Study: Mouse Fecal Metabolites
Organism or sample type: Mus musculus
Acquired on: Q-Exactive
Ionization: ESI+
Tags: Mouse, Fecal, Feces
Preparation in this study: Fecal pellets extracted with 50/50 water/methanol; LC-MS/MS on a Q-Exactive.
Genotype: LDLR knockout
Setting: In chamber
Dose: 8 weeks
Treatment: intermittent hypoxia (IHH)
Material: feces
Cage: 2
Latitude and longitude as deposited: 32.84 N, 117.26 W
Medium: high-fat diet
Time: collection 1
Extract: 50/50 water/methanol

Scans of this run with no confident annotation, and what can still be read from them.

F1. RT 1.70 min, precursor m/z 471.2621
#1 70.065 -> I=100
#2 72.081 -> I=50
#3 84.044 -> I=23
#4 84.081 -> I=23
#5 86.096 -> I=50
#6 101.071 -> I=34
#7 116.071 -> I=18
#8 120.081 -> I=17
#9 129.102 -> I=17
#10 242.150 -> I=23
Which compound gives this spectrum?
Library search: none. No formula scored well. Fragments with one fitting formula: 120.081 C8H10N+, 116.071 C5H10NO2+, 101.071 C4H9N2O+, 86.096 C5H12N+, 84.081 C5H10N+, 84.044 C4H6NO+, 72.081 C4H10N+, 70.065 C4H8N+. Commonly read as 120.081 (phenylalanine immonium), 86.096 (leucine or isoleucine immonium), 84.081 (lysine or pipecolate immonium), though other structures fit.

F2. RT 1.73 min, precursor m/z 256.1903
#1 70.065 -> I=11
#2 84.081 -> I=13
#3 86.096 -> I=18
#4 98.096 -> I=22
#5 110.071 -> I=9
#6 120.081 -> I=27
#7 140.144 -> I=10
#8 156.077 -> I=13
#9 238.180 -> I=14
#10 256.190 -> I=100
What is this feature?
Ion C14H26NO3+, likely [M+H]+ of C14H25NO3; structure open. Confidence 0.72.
Fragment ions: m/z 70.065 C4H8N+; m/z 84.081 C5H10N+; m/z 86.096 C5H12N+; m/z 98.096 C6H12N+; m/z 120.081 C8H10N+; m/z 140.144 C9H18N+; m/z 238.180 C14H24NO2+ loss of H2O; m/z 256.190 C14H26NO3+ precursor

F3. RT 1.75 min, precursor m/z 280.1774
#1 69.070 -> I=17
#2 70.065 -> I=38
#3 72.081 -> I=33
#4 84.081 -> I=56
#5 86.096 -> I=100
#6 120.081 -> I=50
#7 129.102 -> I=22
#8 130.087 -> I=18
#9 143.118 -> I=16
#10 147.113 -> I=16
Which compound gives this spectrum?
Tentative composition C12H26NO6+. This ion alone may not settle the call. Confidence 0.80.
Fragment ions: m/z 69.070 C5H9+; m/z 70.065 C4H8N+; m/z 72.081 C4H10N+; m/z 84.081 C5H10N+; m/z 86.096 C5H12N+; m/z 120.081 C8H10N+; m/z 130.087 C6H12NO2+

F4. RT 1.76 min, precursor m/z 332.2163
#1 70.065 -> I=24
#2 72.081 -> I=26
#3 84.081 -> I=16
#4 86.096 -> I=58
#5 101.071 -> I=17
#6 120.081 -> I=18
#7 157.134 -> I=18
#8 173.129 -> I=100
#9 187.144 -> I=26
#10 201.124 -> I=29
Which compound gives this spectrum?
Ion C15H30N3O5+, likely [M+H]+ of C15H29N3O5; structure open. Confidence 0.93.
Fragment ions: m/z 70.065 C4H8N+; m/z 72.081 C4H10N+; m/z 84.081 C5H10N+; m/z 86.096 C5H12N+; m/z 101.071 C4H9N2O+; m/z 120.081 C8H10N+; m/z 157.134 C8H17N2O+; m/z 173.129 C8H17N2O2+; m/z 187.144 C9H19N2O2+; m/z 201.124 C9H17N2O3+
Possible structures for C15H29N3O5 [M+H]+ (probability): 20% Thr-Val-Leu, CC(C)CC(NC(=O)C(NC(=O)C(N)C(C)O)C(C)C)C(=O)O; 14% Thr-Val-Ile, CCC(C)C(NC(=O)C(NC(=O)C(N)C(C)O)C(C)C)C(=O)O; 66% none of these

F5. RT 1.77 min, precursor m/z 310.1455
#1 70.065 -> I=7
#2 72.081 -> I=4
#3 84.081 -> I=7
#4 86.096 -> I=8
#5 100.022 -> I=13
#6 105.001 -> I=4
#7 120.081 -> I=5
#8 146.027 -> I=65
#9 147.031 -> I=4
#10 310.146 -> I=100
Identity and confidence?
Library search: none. Formula candidates: C16H24NO3S+ (88% of fragment height). The first would be C16H23NO3S as [M+H]+. Assuming C16H24NO3S+: peaks explained: 146.027 C5H8NO2S+, 120.081 C8H10N+, 105.001 C3H5O2S+, 100.022 C4H6NS+, 86.096 C5H12N+, 84.081 C5H10N+, 72.081 C4H10N+, 70.065 C4H8N+.

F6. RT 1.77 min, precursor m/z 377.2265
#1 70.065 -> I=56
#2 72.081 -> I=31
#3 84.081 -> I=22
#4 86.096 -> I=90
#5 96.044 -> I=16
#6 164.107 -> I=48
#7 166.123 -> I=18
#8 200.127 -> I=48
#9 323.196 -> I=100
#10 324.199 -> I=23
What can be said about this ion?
Ion C17H33N2O7+, likely [M+H]+ of C17H32N2O7; structure open. Confidence 0.71.
Fragment ions: m/z 70.065 C4H8N+; m/z 72.081 C4H10N+; m/z 84.081 C5H10N+; m/z 86.096 C5H12N+; m/z 96.044 C5H6NO+; m/z 164.107 C10H14NO+; m/z 166.123 C10H16NO+; m/z 200.127 C10H18NO3+; m/z 323.196 C17H27N2O4+ loss of 3 H2O

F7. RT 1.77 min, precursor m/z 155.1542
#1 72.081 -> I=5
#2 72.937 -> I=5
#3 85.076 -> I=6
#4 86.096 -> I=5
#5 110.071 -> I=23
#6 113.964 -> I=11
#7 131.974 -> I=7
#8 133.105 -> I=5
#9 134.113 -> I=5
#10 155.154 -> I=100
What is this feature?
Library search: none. No formula scored well. Fragments with one fitting formula: 86.096 C5H12N+, 85.076 C4H9N2+, 72.081 C4H10N+. Commonly read as 86.096 (leucine or isoleucine immonium), though other structures fit.

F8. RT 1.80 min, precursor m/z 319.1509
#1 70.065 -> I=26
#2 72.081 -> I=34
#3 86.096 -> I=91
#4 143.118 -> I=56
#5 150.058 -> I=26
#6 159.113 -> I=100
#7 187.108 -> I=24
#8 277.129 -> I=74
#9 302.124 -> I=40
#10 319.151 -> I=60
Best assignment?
Tentative composition C13H23N2O7+. The call may need more than this one scan. Confidence 0.55.
Fragment ions: m/z 70.065 C4H8N+; m/z 72.081 C4H10N+; m/z 86.096 C5H12N+; m/z 143.118 C7H15N2O+; m/z 159.113 C7H15N2O2+; m/z 187.108 C8H15N2O3+; m/z 277.129 C12H21O7+ loss of CH2N2; m/z 302.124 C13H20NO7+ loss of NH3; m/z 319.151 C13H23N2O7+ precursor

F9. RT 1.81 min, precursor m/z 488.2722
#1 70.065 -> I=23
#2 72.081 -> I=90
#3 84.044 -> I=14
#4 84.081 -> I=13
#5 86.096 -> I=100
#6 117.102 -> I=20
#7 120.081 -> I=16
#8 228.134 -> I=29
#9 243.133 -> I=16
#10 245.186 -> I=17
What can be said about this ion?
Ion C21H38N5O8+, likely [M+H]+ of C21H37N5O8; structure open. Confidence 0.89.
Fragment ions: m/z 70.065 C4H8N+; m/z 72.081 C4H10N+; m/z 84.044 C4H6NO+; m/z 84.081 C5H10N+; m/z 86.096 C5H12N+; m/z 117.102 C5H13N2O+; m/z 120.081 C8H10N+; m/z 228.134 C10H18N3O3+; m/z 243.133 C11H19N2O4+; m/z 245.186 C12H25N2O3+
Possible structures for C21H37N5O8 [M+H]+ (probability): 9% CC(C)CC(NC(=O)C(CCC(=O)O)NC(=O)C(CCC(N)=O)NC(=O)C(N)C(C)C)C(=O)O (in silico); 4% CCC(C)C(NC(=O)C(CCC(=O)O)NC(=O)C(CCC(N)=O)NC(=O)C(N)C(C)C)C(=O)O (in silico); 87% none of these

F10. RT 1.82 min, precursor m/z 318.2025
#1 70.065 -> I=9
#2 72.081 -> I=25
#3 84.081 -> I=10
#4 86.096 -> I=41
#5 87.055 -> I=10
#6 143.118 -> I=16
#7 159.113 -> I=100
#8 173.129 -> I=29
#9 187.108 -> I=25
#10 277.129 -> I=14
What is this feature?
[M+H]+ of C14H27N3O5; a weak lead is Ser-Val-Leu, CC(C)CC(NC(=O)C(NC(=O)C(N)CO)C(C)C)C(=O)O or something close to it. Likely class: Carboxylic acids and derivatives. Confidence 0.51.
Fragment ions: m/z 70.065 C4H8N+; m/z 72.081 C4H10N+; m/z 84.081 C5H10N+; m/z 86.096 C5H12N+; m/z 87.055 C3H7N2O+; m/z 143.118 C7H15N2O+; m/z 159.113 C7H15N2O2+; m/z 173.129 C8H17N2O2+; m/z 187.108 C8H15N2O3+
Possible structures for C14H27N3O5 [M+H]+ (probability): 20% Ser-Val-Ile, CCC(C)C(NC(=O)C(NC(=O)C(N)CO)C(C)C)C(=O)O; 15% Ser-Val-Leu, CC(C)CC(NC(=O)C(NC(=O)C(N)CO)C(C)C)C(=O)O; 7% Ser-Leu-Val, CC(C)CC(NC(=O)C(N)CO)C(=O)NC(C(=O)O)C(C)C; 58% none of these

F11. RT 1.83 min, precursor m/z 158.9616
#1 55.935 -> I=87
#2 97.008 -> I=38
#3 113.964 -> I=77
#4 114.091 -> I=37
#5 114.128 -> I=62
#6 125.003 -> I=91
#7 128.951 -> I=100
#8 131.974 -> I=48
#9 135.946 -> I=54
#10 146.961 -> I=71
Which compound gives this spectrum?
Likely inorganic or metal-containing ion. Confidence 0.80.

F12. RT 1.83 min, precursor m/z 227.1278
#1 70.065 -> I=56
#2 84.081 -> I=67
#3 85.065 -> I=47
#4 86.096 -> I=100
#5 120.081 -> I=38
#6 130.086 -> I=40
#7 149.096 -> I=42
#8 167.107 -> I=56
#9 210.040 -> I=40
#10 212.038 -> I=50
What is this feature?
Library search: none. No formula scored well. Mass differences fit C2H4O2 to 167.107. Fragments with one fitting formula: 120.081 C8H10N+, 86.096 C5H12N+, 84.081 C5H10N+, 70.065 C4H8N+. Commonly read as 120.081 (phenylalanine immonium), 86.096 (leucine or isoleucine immonium), 84.081 (lysine or pipecolate immonium), though other structures fit.

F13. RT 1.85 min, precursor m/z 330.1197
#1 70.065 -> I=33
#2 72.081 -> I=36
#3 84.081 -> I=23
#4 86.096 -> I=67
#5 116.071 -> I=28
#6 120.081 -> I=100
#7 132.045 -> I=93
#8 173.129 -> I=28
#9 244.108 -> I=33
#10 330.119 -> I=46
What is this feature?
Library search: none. No formula scored well. Fragments with one fitting formula: 120.081 C8H10N+, 116.071 C5H10NO2+, 86.096 C5H12N+, 84.081 C5H10N+, 72.081 C4H10N+, 70.065 C4H8N+. Commonly read as 120.081 (phenylalanine immonium), 86.096 (leucine or isoleucine immonium), 84.081 (lysine or pipecolate immonium), though other structures fit.

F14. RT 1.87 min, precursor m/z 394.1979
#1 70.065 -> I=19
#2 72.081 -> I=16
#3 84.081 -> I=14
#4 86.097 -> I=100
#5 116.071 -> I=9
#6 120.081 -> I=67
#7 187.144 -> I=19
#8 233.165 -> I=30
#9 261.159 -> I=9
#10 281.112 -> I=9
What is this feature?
Ion C19H28N3O6+, likely [M+H]+ of C19H27N3O6; structure open. Confidence 0.88.
Fragment ions: m/z 70.065 C4H8N+; m/z 72.081 C4H10N+; m/z 84.081 C5H10N+; m/z 86.097 C5H12N+; m/z 116.071 C5H10NO2+; m/z 120.081 C8H10N+; m/z 187.144 C9H19N2O2+; m/z 233.165 C14H21N2O+; m/z 261.159 C15H21N2O2+; m/z 281.112 C13H17N2O5+
Possible structures for C19H27N3O6 [M+H]+ (probability): 24% Ile-Phe-Asp, CCC(C)C(N)C(=O)NC(Cc1ccccc1)C(=O)NC(CC(=O)O)C(=O)O; 5% Leu-Phe-Asp, CC(C)CC(N)C(=O)NC(Cc1ccccc1)C(=O)NC(CC(=O)O)C(=O)O; 71% none of these

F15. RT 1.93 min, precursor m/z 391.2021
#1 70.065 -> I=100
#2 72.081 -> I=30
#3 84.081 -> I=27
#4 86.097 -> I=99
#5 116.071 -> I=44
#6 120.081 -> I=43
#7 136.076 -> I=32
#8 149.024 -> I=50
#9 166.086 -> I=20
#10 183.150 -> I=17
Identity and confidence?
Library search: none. Formula candidates: C24H27N2O3+ (100% of fragment height). Fragments with one fitting formula: 120.081 C8H10N+, 116.071 C5H10NO2+, 86.097 C5H12N+, 84.081 C5H10N+, 72.081 C4H10N+, 70.065 C4H8N+. Commonly read as 120.081 (phenylalanine immonium), 86.097 (leucine or isoleucine immonium), 84.081 (lysine or pipecolate immonium), though other structures fit.

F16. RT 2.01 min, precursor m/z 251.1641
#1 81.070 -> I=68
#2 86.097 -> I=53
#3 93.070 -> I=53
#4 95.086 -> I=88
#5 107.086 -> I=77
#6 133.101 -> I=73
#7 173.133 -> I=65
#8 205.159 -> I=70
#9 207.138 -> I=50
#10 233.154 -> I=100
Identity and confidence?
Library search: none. No formula scored well. Mass differences fit H2O to 233.154, CH2O2 to 205.159. Fragments with one fitting formula: 133.101 C10H13+, 107.086 C8H11+, 95.086 C7H11+, 93.070 C7H9+, 86.097 C5H12N+, 81.070 C6H9+. Commonly read as 86.097 (leucine or isoleucine immonium), though other structures fit.

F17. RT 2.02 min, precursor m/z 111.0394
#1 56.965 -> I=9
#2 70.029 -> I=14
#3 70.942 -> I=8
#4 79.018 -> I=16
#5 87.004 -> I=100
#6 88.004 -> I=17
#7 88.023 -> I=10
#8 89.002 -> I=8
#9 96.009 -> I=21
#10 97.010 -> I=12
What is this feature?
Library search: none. No formula scored well.

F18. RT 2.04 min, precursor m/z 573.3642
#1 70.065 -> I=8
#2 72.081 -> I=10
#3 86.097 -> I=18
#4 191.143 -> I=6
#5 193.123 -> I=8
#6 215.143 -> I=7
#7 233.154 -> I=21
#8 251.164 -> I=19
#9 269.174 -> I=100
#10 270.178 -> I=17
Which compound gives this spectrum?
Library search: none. No formula scored well. Fragments with one fitting formula: 86.097 C5H12N+, 72.081 C4H10N+, 70.065 C4H8N+. Commonly read as 86.097 (leucine or isoleucine immonium), though other structures fit.

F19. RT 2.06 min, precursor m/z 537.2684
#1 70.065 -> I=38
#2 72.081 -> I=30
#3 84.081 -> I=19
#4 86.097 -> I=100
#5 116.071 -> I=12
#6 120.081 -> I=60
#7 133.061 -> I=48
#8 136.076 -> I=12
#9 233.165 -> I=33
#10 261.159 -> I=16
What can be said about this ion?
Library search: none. No formula scored well. Fragments with one fitting formula: 120.081 C8H10N+, 116.071 C5H10NO2+, 86.097 C5H12N+, 84.081 C5H10N+, 72.081 C4H10N+, 70.065 C4H8N+. Commonly read as 120.081 (phenylalanine immonium), 86.097 (leucine or isoleucine immonium), 84.081 (lysine or pipecolate immonium), though other structures fit.

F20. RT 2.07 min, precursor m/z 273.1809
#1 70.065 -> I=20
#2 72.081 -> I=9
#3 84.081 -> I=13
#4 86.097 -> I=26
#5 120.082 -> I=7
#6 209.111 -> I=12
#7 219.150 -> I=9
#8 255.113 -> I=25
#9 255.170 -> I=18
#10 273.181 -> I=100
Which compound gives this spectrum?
Tentative composition C13H25N2O4+. Confidence 0.78.
Fragment ions: m/z 70.065 C4H8N+; m/z 72.081 C4H10N+; m/z 84.081 C5H10N+; m/z 86.097 C5H12N+; m/z 120.082 C8H10N+; m/z 219.150 C13H19N2O+ loss of 3 H2O; m/z 255.170 C13H23N2O3+ loss of H2O; m/z 273.181 C13H25N2O4+ precursor

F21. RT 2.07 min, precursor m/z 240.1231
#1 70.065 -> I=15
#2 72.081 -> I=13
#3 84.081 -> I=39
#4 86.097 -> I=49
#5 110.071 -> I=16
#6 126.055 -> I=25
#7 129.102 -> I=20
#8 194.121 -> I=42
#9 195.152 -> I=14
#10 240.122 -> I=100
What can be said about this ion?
Tentative composition C12H18NO4+. Confidence 0.61.
Fragment ions: m/z 70.065 C4H8N+; m/z 72.081 C4H10N+; m/z 84.081 C5H10N+; m/z 86.097 C5H12N+; m/z 126.055 C6H8NO2+; m/z 240.122 C12H18NO4+ precursor

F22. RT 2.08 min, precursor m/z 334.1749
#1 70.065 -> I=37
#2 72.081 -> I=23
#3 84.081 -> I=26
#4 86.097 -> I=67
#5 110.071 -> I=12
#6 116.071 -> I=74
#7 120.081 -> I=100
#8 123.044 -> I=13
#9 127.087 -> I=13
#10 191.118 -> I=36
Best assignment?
[M+H]+ of C17H23N3O4; a weak lead is Ala-Phe-Pro, CC(N)C(=O)NC(Cc1ccccc1)C(=O)N1CCCC1C(=O)O or something close to it. Confidence 0.61.
Fragment ions: m/z 70.065 C4H8N+; m/z 72.081 C4H10N+; m/z 84.081 C5H10N+; m/z 86.097 C5H12N+; m/z 110.071 C5H8N3+; m/z 116.071 C5H10NO2+; m/z 120.081 C8H10N+; m/z 123.044 C7H7O2+; m/z 127.087 C6H11N2O+; m/z 191.118 C11H15N2O+
Possible structures for C17H23N3O4 [M+H]+ (probability): 61% Ala-Phe-Pro, CC(N)C(=O)NC(Cc1ccccc1)C(=O)N1CCCC1C(=O)O; 11% Phe-Ala-Pro, CC(NC(=O)C(N)Cc1ccccc1)C(=O)N1CCCC1C(=O)O; 28% none of these

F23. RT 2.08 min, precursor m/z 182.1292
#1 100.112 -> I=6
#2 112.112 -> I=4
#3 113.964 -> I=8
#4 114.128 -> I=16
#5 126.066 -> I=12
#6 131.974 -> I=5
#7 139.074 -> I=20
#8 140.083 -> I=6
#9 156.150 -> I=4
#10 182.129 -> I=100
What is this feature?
Tentative composition C9H16N3O+. A better scan would help confirm this. Confidence 0.71.
Fragment ions: m/z 100.112 C6H14N+ loss of C3H2N2O; m/z 112.112 C7H14N+ loss of C2H2N2O; m/z 114.128 C7H16N+ loss of C2N2O; m/z 126.066 C5H8N3O+ loss of C4H8; m/z 140.083 C6H10N3O+ loss of C3H6; m/z 182.129 C9H16N3O+ precursor

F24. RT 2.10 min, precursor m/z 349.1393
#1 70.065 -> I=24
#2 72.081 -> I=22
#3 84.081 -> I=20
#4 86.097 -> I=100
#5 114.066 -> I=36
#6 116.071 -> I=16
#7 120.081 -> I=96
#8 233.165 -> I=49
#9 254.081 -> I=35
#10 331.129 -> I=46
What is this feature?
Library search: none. Formula candidates: C17H21N2O6+ (96% of fragment height). The first would be C17H20N2O6 as [M+H]+. Assuming C17H21N2O6+: assigned ions: 331.129 C17H19N2O5+, 254.081 C15H12NO3+, 233.165 C14H21N2O+, 120.081 C8H10N+, 116.071 C5H10NO2+, 86.097 C5H12N+, 84.081 C5H10N+, 72.081 C4H10N+, 70.065 C4H8N+. Mass differences fit H2O to 331.129.

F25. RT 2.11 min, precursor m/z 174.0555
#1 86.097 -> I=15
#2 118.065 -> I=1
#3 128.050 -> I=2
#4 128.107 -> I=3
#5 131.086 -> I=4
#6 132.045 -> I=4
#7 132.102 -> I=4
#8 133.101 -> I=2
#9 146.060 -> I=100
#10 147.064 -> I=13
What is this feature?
Ion C10H8NO2+, likely [M+H]+ of C10H7NO2; structure open. Confidence 0.70.
Fragment ions: m/z 132.045 C8H6NO+ loss of C2H2O; m/z 146.060 C9H8NO+ loss of CO
Possible structures (probability): 9% N-Phenylmaleimide, O=C1C=CC(=O)N1c1ccccc1 as [M+H]+; 6% (2-oxo-2,3-dihydro-1H-indol-3-yl)acetic acid, O=C(O)CC1C(O)=Nc2ccccc21 as [M+H-H2O]+; 85% none of these

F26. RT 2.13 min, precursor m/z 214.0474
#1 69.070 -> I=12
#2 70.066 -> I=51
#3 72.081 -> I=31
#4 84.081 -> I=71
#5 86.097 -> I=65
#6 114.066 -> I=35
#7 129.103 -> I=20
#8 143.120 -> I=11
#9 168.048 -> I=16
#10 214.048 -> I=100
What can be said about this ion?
Tentative composition C10H9NNaO3+. This ion alone may not settle the call. Some main peaks are unassigned, so the spectrum may be mixed.

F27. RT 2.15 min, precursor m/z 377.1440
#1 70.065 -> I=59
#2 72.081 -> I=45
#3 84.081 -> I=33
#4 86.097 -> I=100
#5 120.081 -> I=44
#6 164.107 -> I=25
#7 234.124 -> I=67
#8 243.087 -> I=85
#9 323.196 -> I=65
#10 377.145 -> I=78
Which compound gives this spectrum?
[M+H]+ of C17H20N4O6; a weak lead is Riboflavin, Cc1cc2nc3c(=O)[nH]c(=O)nc-3n(CC(O)C(O)C(O)CO)c2cc1C or something close to it. Confidence 0.60.
Fragment ions: m/z 70.065 C4H8N+; m/z 72.081 C4H10N+; m/z 84.081 C5H10N+; m/z 86.097 C5H12N+; m/z 120.081 C8H10N+; m/z 164.107 C10H14NO+; m/z 234.124 C12H16N3O2+; m/z 377.145 C17H21N4O6+ precursor
Possible structures for C17H20N4O6 [M+H]+ (probability): 18% Riboflavin, Cc1cc2nc3c(=O)[nH]c(=O)nc-3n(CC(O)C(O)C(O)CO)c2cc1C; 82% none of these

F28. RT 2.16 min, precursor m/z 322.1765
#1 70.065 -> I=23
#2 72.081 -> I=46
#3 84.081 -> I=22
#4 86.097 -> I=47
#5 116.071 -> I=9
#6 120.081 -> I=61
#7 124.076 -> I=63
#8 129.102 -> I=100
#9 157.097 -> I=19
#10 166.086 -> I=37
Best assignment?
Ion C16H24N3O4+, likely [M+H]+ of C16H23N3O4; structure open. A better scan would help confirm this. Confidence 0.90.
Fragment ions: m/z 70.065 C4H8N+; m/z 72.081 C4H10N+; m/z 84.081 C5H10N+; m/z 86.097 C5H12N+; m/z 116.071 C5H10NO2+; m/z 120.081 C8H10N+; m/z 124.076 C7H10NO+; m/z 129.102 C6H13N2O+; m/z 157.097 C7H13N2O2+; m/z 166.086 C9H12NO2+

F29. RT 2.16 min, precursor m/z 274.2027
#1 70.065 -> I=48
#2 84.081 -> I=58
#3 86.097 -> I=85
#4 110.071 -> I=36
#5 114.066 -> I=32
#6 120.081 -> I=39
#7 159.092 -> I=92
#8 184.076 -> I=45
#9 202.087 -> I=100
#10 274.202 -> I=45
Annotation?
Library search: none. No formula scored well. Fragments with one fitting formula: 86.097 C5H12N+, 84.081 C5H10N+, 70.065 C4H8N+. Commonly read as 84.081 (lysine or pipecolate immonium), 70.065 (proline immonium), though other structures fit.

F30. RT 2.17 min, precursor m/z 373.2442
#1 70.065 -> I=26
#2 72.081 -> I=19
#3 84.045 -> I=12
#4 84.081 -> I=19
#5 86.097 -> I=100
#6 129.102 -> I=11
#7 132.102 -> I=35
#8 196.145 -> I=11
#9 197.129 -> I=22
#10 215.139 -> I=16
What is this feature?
[M+H]+ of C17H32N4O5; a weak lead is Gln-Leu-Ile, CCC(C)C(NC(=O)C(CC(C)C)NC(=O)C(N)CCC(N)=O)C(=O)O or something close to it. Confidence 0.51.
Fragment ions: m/z 70.065 C4H8N+; m/z 72.081 C4H10N+; m/z 84.045 C4H6NO+; m/z 84.081 C5H10N+; m/z 86.097 C5H12N+; m/z 129.102 C6H13N2O+; m/z 132.102 C6H14NO2+; m/z 196.145 C10H18N3O+; m/z 197.129 C10H17N2O2+; m/z 215.139 C10H19N2O3+
